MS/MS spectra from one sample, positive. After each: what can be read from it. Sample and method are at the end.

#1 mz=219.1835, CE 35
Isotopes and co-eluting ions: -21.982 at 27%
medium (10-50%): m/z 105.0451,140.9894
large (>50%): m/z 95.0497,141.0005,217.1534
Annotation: Unknown. Eluted at 628 s.

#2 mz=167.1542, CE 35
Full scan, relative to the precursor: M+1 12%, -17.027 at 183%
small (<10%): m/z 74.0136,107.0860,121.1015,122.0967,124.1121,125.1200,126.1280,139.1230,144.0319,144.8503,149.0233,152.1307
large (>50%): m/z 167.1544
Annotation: Ion formula probably C10H19N2+. This scan alone may not settle the call. (p = 0.87). Eluted at 637 s.
Peaks: 107.0860 C8H11+ loss of C2H8N2 | 121.1015 C9H13+ loss of CH6N2 | 122.0967 C8H12N+ loss of C2H7N | 124.1121 C8H14N+ loss of C2H5N | 126.1280 C8H16N+ loss of C2H3N | 139.1230 C8H15N2+ loss of C2H4 | 167.1544 precursor

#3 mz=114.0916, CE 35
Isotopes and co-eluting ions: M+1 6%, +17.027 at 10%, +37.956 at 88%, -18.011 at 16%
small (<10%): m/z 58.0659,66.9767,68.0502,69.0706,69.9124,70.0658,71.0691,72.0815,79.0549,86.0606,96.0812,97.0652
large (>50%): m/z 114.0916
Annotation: Tentatively Caprolactam, OC1=NCCCCC1 (C6H11NO, [M+H]+). (p = 0.70). Eluted at 639 s.
Chance of each structure for C6H11NO [M+H]+: Caprolactam, OC1=NCCCCC1, p=0.70 | none of these, p=0.30
Peaks: 58.0659 C3H8N+ loss of C3H4O | 68.0502 C4H6N+ loss of C2H6O | 69.0706 C5H9+ loss of CH3NO | 70.0658 C4H8N+ loss of C2H4O | 72.0815 C4H10N+ loss of C2H2O | 79.0549 C6H7+ loss of H2O + NH3 | 86.0606 C4H8NO+ loss of C2H4 | 96.0812 C6H10N+ loss of H2O | 97.0652 C6H9O+ loss of NH3 | 114.0916 precursor

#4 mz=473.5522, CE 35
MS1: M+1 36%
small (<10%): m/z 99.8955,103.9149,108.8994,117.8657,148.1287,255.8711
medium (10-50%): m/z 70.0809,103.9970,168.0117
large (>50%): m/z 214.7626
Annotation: Likely inorganic or metal-containing ion. (p = 0.65). Eluted at 643 s.

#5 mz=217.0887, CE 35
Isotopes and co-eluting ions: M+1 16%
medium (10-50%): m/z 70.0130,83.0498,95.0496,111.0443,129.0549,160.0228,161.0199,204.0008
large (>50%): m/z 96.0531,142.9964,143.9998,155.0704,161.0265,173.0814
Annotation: Mass differences fit C4H8 to 161.0265. Small ions: 155.0704 C8H11O3+, 129.0549 C6H9O3+, 111.0443 C6H7O2+, 95.0496 C6H7O+, 83.0498 C5H7O+. Eluted at 662 s.

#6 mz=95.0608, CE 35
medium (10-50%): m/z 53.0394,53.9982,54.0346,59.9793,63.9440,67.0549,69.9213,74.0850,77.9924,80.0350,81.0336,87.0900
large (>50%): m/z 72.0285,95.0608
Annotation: Small ions: 67.0549 C5H7+. The spectrum may be mixed. Eluted at 664 s.

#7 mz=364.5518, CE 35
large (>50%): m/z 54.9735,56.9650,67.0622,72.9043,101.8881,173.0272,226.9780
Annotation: Likely inorganic or metal-containing ion. (p = 0.65). Eluted at 672 s.

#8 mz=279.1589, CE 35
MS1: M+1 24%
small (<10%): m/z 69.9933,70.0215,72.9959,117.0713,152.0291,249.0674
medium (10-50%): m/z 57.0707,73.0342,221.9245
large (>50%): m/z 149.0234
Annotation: Tentatively Dibutyl phthalate, CCCCOC(=O)c1ccccc1C(=O)OCCCC or a related isomer (C16H22O4, [M+H]+). (p = 0.53). Eluted at 675 s.
Chance of each structure for C16H22O4 [M+H]+: Dibutyl phthalate, CCCCOC(=O)c1ccccc1C(=O)OCCCC, p=0.53 | Diisobutyl phthalate, CC(C)COC(=O)c1ccccc1C(=O)OCC(C)C, p=0.13 | 2-Methyl butyl propyl phthalate, CCCOC(=O)c1ccccc1C(=O)OCC(C)CC, p=0.04 | none of these, p=0.30
Peaks: 57.0707 C4H9+ | 149.0234 C8H5O3+ loss of C8H18O

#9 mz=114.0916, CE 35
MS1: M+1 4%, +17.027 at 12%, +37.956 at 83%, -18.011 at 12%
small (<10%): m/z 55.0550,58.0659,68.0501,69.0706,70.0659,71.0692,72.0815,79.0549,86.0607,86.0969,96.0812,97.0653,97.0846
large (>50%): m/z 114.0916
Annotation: Tentatively Caprolactam, OC1=NCCCCC1 (C6H11NO, [M+H]+). (p = 0.69). Eluted at 678 s.
Chance of each structure for C6H11NO [M+H]+: Caprolactam, OC1=NCCCCC1, p=0.69 | none of these, p=0.31
Peaks: 55.0550 C4H7+ loss of C2H5NO | 58.0659 C3H8N+ loss of C3H4O | 68.0501 C4H6N+ loss of C2H6O | 69.0706 C5H9+ loss of CH3NO | 70.0659 C4H8N+ loss of C2H4O | 72.0815 C4H10N+ loss of C2H2O | 79.0549 C6H7+ loss of H2O + NH3 | 86.0607 C4H8NO+ loss of C2H4 | 86.0969 C5H12N+ loss of CO | 96.0812 C6H10N+ loss of H2O | 97.0653 C6H9O+ loss of NH3 | 114.0916 precursor

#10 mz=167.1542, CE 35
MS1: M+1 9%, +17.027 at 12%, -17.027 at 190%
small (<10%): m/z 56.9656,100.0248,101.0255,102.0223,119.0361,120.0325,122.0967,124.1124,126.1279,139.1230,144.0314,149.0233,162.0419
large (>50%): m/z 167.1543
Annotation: Ion formula C10H19N2+; adduct and structure open. Another ion of the same compound would help confirm this. Eluted at 682 s.

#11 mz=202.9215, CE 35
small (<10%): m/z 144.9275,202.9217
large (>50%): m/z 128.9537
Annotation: Likely inorganic or metal-containing ion. (p = 0.80). Eluted at 691 s.

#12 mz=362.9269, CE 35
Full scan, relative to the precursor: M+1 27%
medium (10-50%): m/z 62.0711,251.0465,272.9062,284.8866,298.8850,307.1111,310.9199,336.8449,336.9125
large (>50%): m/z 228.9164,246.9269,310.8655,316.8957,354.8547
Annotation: Likely inorganic or metal-containing ion. (p = 0.80). Eluted at 691 s.

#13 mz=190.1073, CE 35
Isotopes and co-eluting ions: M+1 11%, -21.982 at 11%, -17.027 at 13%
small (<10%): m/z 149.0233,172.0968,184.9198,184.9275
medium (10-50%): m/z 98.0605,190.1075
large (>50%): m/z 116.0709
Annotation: Ion formula C8H16NO4+; adduct and structure open. This scan alone may not settle the call. (p = 0.97). Eluted at 696 s.
Peaks: 98.0605 C5H8NO+ loss of C3H8O3 | 116.0709 C5H10NO2+ loss of C3H6O2 | 172.0968 C8H14NO3+ loss of H2O | 190.1075 precursor

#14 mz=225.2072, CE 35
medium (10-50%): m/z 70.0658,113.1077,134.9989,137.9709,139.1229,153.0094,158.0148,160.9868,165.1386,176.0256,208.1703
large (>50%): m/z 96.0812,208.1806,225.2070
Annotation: Ion formula probably C12H25N4+. This spectrum alone may not be enough to confirm it. (p = 0.80) The spectrum may be mixed. Eluted at 696 s.
Chance of each structure for C12H24N4 [M+H]+: CC1CC2NC(C)NC3NC(C)CC(N1)C23, p=0.17 | 5,12-dimethyl-1,4,8,11-tetrazacyclotetradeca-4,11-diene, CC1=NCCNCCC(C)=NCCNCC1, p=0.11 | CC1CC2NC(C)CC3NC(C)CC(N1)N32, p=0.04 | none of these, p=0.68
Peaks: 70.0658 C4H8N+ loss of C8H17N3 | 96.0812 C6H10N+ loss of C6H15N3 | 113.1077 C6H13N2+ loss of C6H12N2 | 139.1229 C8H15N2+ loss of C4H10N2 | 165.1386 C10H17N2+ loss of C2H8N2 | 208.1806 C12H22N3+ loss of NH3 | 225.2070 precursor

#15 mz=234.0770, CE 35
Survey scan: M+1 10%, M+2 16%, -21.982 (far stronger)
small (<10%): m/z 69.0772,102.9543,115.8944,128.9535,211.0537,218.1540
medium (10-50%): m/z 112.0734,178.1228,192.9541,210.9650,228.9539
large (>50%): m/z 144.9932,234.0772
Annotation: Ion formula C7H17NNaO4S+; adduct and structure open. Another ion of the same compound would help confirm this. Eluted at 710 s.

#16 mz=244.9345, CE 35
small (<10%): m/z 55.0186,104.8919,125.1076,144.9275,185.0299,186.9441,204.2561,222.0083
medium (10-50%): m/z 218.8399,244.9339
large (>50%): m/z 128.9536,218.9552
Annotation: Likely inorganic or metal-containing ion. (p = 0.80) The spectrum may be mixed. Eluted at 714 s.

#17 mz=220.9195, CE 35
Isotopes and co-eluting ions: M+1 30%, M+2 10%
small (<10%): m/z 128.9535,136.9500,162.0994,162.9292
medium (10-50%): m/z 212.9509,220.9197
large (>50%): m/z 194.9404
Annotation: Likely inorganic or metal-containing ion. (p = 0.80). Eluted at 716 s.

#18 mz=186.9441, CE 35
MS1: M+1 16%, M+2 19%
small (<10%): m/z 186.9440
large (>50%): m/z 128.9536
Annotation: Likely inorganic or metal-containing ion. (p = 0.80). Eluted at 719 s.

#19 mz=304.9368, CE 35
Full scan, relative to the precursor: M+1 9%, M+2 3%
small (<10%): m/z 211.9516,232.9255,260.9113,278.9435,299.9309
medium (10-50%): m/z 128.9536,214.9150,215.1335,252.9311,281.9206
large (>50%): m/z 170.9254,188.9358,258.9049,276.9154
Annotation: Likely inorganic or metal-containing ion. (p = 0.80). Eluted at 721 s.

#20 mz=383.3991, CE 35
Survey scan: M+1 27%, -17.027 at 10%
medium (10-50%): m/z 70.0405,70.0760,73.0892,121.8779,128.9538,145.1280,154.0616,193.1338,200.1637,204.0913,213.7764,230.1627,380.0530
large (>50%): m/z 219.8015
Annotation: Small ions: 154.0616 C6H8N3O2+, 70.0405 C2H4N3+. Eluted at 721 s.

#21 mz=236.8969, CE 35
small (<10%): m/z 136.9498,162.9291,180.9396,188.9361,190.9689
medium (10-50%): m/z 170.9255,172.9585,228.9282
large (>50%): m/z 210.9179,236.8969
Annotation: Likely inorganic or metal-containing ion. (p = 0.80) The spectrum may be mixed. Eluted at 725 s.

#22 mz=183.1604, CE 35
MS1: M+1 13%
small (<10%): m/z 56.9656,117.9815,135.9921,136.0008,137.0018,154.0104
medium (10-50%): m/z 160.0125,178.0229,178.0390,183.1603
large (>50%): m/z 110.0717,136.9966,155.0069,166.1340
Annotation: Ion formula C9H19N4+; adduct and structure open. Eluted at 729 s.

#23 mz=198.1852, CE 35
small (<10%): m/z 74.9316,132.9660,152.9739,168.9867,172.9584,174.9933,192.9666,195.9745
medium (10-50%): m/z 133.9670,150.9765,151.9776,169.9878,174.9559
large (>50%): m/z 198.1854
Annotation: Likely inorganic or metal-containing ion. (p = 0.80) The spectrum may be mixed. Eluted at 729 s.

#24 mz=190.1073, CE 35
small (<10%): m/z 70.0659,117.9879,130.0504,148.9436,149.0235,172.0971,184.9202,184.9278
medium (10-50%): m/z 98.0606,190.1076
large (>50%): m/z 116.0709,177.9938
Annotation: Ion formula probably C8H16NO4+. This spectrum alone may not be enough to confirm it. (p = 0.84) The spectrum may be mixed. Eluted at 733 s.
Peaks: 70.0659 C4H8N+ loss of C4H8O4 | 98.0606 C5H8NO+ loss of C3H8O3 | 116.0709 C5H10NO2+ loss of C3H6O2 | 130.0504 C5H8NO3+ loss of C3H8O | 172.0971 C8H14NO3+ loss of H2O | 190.1076 precursor

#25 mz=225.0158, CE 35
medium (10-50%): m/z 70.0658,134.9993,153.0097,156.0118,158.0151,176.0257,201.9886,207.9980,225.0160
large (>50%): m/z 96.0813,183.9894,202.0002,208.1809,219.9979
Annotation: No annotation. The spectrum may be mixed. Eluted at 734 s.

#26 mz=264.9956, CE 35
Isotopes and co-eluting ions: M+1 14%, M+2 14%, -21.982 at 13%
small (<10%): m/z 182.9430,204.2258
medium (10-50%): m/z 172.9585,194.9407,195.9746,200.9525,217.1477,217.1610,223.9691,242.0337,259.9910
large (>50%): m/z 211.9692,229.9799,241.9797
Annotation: Likely inorganic or metal-containing ion. (p = 0.80). Eluted at 736 s.

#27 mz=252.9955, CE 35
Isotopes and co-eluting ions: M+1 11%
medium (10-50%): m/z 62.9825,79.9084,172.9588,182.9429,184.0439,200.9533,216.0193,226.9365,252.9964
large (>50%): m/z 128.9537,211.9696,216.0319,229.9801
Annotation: Likely inorganic or metal-containing ion. (p = 0.65). Eluted at 736 s.

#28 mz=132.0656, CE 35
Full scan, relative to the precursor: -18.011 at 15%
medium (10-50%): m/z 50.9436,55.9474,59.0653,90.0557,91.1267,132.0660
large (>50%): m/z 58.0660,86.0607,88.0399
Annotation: Likely formula C5H9NO3 ([M+H]+, ion C5H10NO3+). (p = 0.83). Eluted at 738 s.
Peaks: 58.0660 C3H8N+ loss of C2H2O3 | 86.0607 C4H8NO+ loss of CH2O2 | 88.0399 C3H6NO2+ loss of C2H4O | 90.0557 C3H8NO2+ loss of C2H2O | 132.0660 precursor

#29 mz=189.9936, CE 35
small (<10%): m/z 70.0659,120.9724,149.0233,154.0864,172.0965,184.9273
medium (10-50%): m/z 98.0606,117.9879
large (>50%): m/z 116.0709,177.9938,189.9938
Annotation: Unknown. The spectrum may be mixed. Eluted at 739 s.

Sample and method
Instrument: Q Exactive
This injection: run type: blank; method: HILIC positive mode DDA
Dataset: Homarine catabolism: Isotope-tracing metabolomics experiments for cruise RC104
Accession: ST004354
